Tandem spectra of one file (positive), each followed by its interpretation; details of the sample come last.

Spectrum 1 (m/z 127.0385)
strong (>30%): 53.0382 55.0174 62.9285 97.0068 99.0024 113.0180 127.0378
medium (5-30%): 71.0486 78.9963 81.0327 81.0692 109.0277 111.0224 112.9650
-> Best ion formula, uncertain: C6H7O3+. Much of the strong signal is not assigned to this ion. It comes off at 10.1 min.

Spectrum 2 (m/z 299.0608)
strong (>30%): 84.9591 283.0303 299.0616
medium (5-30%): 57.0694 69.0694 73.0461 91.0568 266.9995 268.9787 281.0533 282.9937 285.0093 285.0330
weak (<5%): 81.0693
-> Low-mass fragments fit 81.0693 C6H9+, 69.0694 C5H9+, 57.0694 C4H9+. No confident formula. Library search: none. It comes off at 10.1 min.

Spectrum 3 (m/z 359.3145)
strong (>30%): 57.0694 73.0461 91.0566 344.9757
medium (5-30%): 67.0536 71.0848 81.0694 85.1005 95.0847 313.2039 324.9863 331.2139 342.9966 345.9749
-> Ion formula C21H43O4+; adduct and structure open. Much of the strong signal is not assigned to this ion. It comes off at 10.1 min.

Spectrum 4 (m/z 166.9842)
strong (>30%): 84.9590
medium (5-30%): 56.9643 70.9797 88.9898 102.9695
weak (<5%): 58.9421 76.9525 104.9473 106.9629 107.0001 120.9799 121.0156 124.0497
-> Likely inorganic or metal-containing ion. It comes off at 10.1 min.

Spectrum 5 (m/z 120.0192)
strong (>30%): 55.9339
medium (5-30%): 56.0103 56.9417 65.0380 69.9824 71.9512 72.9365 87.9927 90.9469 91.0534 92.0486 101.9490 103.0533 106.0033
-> Losses from the precursor: CH4O to 87.9927. Low-mass fragments fit 65.0380 C5H5+. No confident formula. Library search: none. It comes off at 10.1 min.

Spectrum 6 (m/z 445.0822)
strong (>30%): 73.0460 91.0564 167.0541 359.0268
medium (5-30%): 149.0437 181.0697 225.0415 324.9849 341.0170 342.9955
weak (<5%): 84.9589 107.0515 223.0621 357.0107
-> Likely siloxane background ion. It comes off at 10.1 min.

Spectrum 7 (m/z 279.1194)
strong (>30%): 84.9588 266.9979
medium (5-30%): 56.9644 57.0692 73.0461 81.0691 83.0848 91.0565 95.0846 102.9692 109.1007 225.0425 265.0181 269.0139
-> Low-mass fragments fit 109.1007 C8H13+, 95.0846 C7H11+, 83.0848 C6H11+, 81.0691 C6H9+, 57.0692 C4H9+. No confident formula. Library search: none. It comes off at 10.1 min.

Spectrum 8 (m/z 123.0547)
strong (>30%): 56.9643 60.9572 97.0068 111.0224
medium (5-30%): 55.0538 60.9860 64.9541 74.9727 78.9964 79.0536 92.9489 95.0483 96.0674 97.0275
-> Ion formula C6H7N2O+; adduct and structure open. This scan alone may not settle the call. Much of the strong signal is not assigned to this ion. It comes off at 10.1 min.

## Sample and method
Mass spectrometer: Orbitrap Fusion Lumos
Run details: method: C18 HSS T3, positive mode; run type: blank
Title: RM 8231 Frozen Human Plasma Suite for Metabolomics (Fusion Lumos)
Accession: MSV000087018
